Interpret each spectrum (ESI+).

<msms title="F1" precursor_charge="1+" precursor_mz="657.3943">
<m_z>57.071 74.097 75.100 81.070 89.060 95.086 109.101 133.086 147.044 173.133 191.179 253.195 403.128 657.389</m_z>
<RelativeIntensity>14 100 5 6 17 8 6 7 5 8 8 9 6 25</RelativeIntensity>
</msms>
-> Low-mass fragments fit 109.101 C8H13+, 95.086 C7H11+, 89.060 C4H9O2+, 81.070 C6H9+. Often a marker: 89.060 (polyethylene glycol unit); isomers are possible. RT 646 s.

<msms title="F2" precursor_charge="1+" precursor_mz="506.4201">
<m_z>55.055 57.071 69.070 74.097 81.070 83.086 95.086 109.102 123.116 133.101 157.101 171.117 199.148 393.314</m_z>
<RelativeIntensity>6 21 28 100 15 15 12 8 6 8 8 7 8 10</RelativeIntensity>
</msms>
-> Ion formula probably C31H56NO4+. Estimated probability 0.81. RT 646 s.
Peak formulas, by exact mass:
- 55.055 C4H7+
- 57.071 C4H9+
- 69.070 C5H9+
- 81.070 C6H9+
- 83.086 C6H11+
- 95.086 C7H11+
- 109.102 C8H13+
- 157.101 C12H13+
- 171.117 C13H15+
- 199.148 C15H19+

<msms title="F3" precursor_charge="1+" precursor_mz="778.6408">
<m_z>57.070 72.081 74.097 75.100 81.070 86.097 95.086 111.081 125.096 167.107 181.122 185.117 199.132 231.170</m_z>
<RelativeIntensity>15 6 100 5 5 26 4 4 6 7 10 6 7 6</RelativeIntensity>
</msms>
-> Low-mass fragments fit 125.096 C8H13O+, 86.097 C5H12N+, 74.097 C4H12N+, 72.081 C4H10N+. Often a marker: 86.097 (leucine or isoleucine immonium); isomers are possible. RT 646 s.

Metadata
Source given for the study: environmental samples
Mass spectrometer: Q Exactive HF
Preparation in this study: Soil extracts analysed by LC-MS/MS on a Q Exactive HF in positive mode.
Method: positive mode LC-MS/MS, Q Exactive HF
Setting: forest
Material: forest soil
Dataset: Tuebingen Forest Soil Meta-Metabolome
